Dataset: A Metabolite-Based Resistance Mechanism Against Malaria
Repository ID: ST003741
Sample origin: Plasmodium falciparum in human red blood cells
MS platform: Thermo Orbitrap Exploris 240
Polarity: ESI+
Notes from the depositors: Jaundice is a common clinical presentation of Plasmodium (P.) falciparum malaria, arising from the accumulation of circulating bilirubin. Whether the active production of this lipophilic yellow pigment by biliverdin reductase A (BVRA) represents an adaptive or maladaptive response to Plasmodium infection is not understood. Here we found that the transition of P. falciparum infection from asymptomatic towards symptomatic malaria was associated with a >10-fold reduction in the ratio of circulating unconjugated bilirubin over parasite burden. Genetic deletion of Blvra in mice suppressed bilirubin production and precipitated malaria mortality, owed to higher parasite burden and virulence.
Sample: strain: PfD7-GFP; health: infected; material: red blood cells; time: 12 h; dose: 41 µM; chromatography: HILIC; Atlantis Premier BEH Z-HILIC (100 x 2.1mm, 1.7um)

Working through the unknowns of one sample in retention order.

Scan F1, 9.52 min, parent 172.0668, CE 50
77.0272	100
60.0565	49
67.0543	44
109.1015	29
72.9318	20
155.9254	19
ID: By mass alone: 109.1015 C8H13+. Formula: undetermined. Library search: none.

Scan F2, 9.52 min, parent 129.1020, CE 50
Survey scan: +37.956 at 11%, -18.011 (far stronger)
129.1021	100	precursor
112.0994	42
83.0604	9	C4H7N2+ (C2H6O lost)
52.9103	7
ID: Ion C6H13N2O+, likely [M+H]+ of C6H12N2O; structure open. Confidence 0.78.
Ranked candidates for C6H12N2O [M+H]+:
  N-(3,4,5,6-tetrahydro-2H-azepin-7-yl)hydroxylamine, ONC1=NCCCCC1 37%
  other 63%

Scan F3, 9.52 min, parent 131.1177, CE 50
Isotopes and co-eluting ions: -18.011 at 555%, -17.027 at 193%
131.1181	100	precursor
88.0759	14	C4H10NO+ (C2H5N lost)
90.0124	11
ID: Ion C6H15N2O+, likely [M+H]+ of C6H14N2O; structure open. A better scan would help confirm this. Confidence 0.82.
Ranked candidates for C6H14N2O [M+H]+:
  1-Piperazineethanol, OCCN1CCNCC1 23%
  other 77%

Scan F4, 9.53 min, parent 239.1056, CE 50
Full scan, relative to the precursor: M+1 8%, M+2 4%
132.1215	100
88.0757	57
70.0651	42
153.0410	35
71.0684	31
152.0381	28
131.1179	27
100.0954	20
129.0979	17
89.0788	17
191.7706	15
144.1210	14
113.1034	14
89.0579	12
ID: The ion is C8H19N2O4S+.

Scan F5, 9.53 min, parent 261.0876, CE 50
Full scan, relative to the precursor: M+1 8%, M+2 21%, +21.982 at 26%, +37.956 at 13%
261.0879	100	precursor
157.1339	12	C8H17N2O+
84.0804	5	C5H10N+
236.9442	5
70.0838	4
ID: [M+Na]+ of C8H18N2O4S; a weak lead is 4-(2-Hydroxyethyl)-1-piperazineethanesulfonic acid, O=S(=O)(O)CCN1CCN(CCO)CC1 or something close to it. Confidence 0.53.
Ranked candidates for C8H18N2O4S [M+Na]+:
  4-(2-Hydroxyethyl)-1-piperazineethanesulfonic acid, O=S(=O)(O)CCN1CCN(CCO)CC1 48%
  other 52%

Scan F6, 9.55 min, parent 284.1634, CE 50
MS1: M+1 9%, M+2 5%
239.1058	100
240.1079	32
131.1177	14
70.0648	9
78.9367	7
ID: Losses from the precursor: C2H7N to 239.1058. By mass alone: 131.1177 C6H15N2O+, 70.0648 C4H8N+. Formula: undetermined. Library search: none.

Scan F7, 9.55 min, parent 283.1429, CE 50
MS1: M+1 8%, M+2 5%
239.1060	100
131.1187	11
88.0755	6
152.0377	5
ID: By mass alone: 88.0755 C4H10NO+. Ranked ion formulas (unconfirmed): C17H19N2O2+, score 0.11. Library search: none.

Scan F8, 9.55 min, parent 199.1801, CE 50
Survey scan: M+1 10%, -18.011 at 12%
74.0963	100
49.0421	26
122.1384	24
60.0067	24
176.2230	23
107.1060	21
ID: The ion is C11H23N2O+. A better scan would help confirm this. Some main peaks are unassigned, so the spectrum may be mixed.

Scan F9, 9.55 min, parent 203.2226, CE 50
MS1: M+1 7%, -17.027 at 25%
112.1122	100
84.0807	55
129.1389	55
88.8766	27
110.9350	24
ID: Ion C10H27N4+, likely [M+H]+ of C10H26N4; structure open. Some main peaks are unassigned, so the spectrum may be mixed.

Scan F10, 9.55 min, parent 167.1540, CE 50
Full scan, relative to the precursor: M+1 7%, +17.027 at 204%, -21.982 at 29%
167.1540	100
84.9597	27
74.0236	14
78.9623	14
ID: Best ion formula, uncertain: C10H19N2+.

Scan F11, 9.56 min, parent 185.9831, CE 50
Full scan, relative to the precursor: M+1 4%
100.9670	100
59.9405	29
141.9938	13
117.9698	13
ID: Reads as inorganic or metal-containing ion. Confidence 0.80.

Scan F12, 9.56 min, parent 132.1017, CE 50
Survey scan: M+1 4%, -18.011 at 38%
86.0963	100	C5H12N+ (CH2O2 lost)
44.0495	20	C2H6N+ (C4H8O2 lost)
90.0550	17	C3H8NO2+ (C3H6 lost)
69.0701	10	C5H9+ (CH5NO2 lost)
86.0601	5	C4H8NO+ (C2H6O lost)
ID: [M+H]+ of C6H13NO2; probably Leucine, CC(C)CC(N)C(=O)O or a near isomer. Class: Carboxylic acids and derivatives. Confidence 0.81.
Ranked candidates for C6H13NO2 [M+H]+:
  Leucine, CC(C)CC(N)C(=O)O 81%
  other 19%

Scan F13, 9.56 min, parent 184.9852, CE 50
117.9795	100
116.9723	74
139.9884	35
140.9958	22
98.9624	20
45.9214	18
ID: Reads as inorganic or metal-containing ion. Confidence 0.80.

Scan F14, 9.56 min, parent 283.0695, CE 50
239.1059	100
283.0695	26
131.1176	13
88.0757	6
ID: By mass alone: 131.1176 C6H15N2O+, 88.0757 C4H10NO+. Formula: undetermined. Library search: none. The spectrum may be mixed.

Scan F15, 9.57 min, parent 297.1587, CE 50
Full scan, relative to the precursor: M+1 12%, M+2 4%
59.0603	100	C2H7N2+
239.1049	16
ID: Best ion formula, uncertain: C18H21N2O2+. A better scan would help confirm this. Confidence 0.72.

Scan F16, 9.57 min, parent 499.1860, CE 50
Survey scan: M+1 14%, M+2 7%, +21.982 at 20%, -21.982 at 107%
261.0877	100
157.1333	7	C8H17N2O+
ID: Best ion formula, uncertain: C16H36N4NaO8S2+. Confidence 0.84.

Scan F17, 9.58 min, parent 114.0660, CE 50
114.0660	100	precursor
44.0494	91	C2H6N+ (C2H2N2O lost)
72.0808	15
86.0713	9	C3H8N3+ (CO lost)
43.0179	8	C2H3O+ (C2H5N3 lost)
86.0601	6
58.0648	6	C3H8N+ (CN2O lost)
ID: Likely Creatinine, CN1CC(=O)NC1=N (C4H7N3O, [M+H]+). Class: Carboxylic acids and derivatives. Confidence 0.87.
Ranked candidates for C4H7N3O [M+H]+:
  Creatinine, CN1CC(=O)NC1=N 87%
  other 13%

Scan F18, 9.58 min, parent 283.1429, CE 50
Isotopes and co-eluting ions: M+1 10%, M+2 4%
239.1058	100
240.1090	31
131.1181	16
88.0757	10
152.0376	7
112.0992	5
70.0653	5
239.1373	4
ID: By mass alone: 131.1181 C6H15N2O+, 88.0757 C4H10NO+. Formula: undetermined. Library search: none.

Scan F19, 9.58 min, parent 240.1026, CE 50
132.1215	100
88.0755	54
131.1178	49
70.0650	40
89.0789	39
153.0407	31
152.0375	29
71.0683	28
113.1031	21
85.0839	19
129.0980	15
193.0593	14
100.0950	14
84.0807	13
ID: By mass alone: 131.1178 C6H15N2O+, 88.0755 C4H10NO+, 84.0807 C5H10N+, 70.0650 C4H8N+. Formula: undetermined. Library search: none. The spectrum may be mixed.

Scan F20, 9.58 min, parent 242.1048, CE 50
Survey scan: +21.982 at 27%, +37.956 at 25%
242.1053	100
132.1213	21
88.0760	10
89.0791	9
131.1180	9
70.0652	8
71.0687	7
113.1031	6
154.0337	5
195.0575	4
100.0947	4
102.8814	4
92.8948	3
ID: By mass alone: 88.0760 C4H10NO+, 70.0652 C4H8N+. Formula: undetermined. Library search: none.

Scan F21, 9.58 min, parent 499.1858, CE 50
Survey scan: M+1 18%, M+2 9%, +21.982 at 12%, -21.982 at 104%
261.0876	100
262.0907	94	C9H21NNaO2S2+
157.1335	8	C8H17N2O+
158.1368	5
ID: Best ion formula, uncertain: C16H36N4NaO8S2+. Confidence 0.89.

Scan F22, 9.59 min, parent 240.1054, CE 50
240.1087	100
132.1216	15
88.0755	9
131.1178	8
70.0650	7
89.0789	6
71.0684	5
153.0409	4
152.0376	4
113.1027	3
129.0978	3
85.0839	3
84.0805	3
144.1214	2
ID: By mass alone: 88.0755 C4H10NO+, 84.0805 C5H10N+, 70.0650 C4H8N+. Formula: undetermined. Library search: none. The spectrum may be mixed.

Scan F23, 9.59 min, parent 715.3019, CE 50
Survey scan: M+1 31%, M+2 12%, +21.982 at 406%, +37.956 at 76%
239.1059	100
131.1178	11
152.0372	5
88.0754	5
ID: By mass alone: 131.1178 C6H15N2O+. Ranked ion formulas (unconfirmed): C31H47N4O15+, score 0.09. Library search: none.

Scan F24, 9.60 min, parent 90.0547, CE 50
44.0494	100	C2H6N+ (CH2O2 lost)
72.0806	27
90.0550	8	precursor
72.0762	6
ID: Ion C3H8NO2+, likely [M+H]+ of C3H7NO2; structure open. Confidence 0.83.
Ranked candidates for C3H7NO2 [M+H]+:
  Alanine, CC(N)C(=O)O 30%
  beta-Alanine, NCCC(=O)O 3%
  other 67%

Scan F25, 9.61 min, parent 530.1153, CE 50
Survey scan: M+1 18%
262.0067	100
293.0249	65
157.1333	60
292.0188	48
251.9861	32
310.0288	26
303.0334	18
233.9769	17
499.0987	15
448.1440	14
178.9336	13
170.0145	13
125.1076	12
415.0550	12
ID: By mass alone: 157.1333 C8H17N2O+, 125.1076 C7H13N2+. Formula: undetermined. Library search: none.

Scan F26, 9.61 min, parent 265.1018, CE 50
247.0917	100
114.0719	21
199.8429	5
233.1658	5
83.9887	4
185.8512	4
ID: Losses from the precursor: H2O to 247.0917. Ranked ion formulas (unconfirmed): C11H22O3PS+, score 0.15. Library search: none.

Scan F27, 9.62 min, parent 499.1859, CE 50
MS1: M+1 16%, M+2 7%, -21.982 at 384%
261.0877	100
263.0845	78
262.0907	20
157.1339	11	C8H17N2O+
ID: Best ion formula, uncertain: C16H36N4NaO8S2+. Confidence 0.89.

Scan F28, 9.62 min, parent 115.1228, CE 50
72.0807	100	C4H10N+ (C2H5N lost)
55.0543	27	C4H7+ (C2H8N2 lost)
70.0651	17	C4H8N+ (C2H7N lost)
44.0495	9	C2H6N+ (C4H9N lost)
ID: Ion C6H15N2+, likely [M+H]+ of C6H14N2; structure open. Confidence 0.74.
Ranked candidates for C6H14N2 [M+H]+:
  2,4,5-trimethylimidazolidine, CC1NC(C)C(C)N1 5%
  2-methyl-1,3-diazepane, CC1NCCCCN1 4%
  N'-ethenylbutane-1,4-diamine, C=CNCCCCN 4%
  2-(aziridin-1-yl)-2-methylpropan-1-amine, CC(C)(CN)N1CC1 3%
  other 84%

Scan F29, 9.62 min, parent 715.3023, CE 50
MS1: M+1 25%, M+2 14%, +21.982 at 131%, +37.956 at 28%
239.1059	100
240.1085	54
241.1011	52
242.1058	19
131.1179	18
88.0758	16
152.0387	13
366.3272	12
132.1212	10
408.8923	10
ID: By mass alone: 131.1179 C6H15N2O+, 88.0758 C4H10NO+. Formula: undetermined. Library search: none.
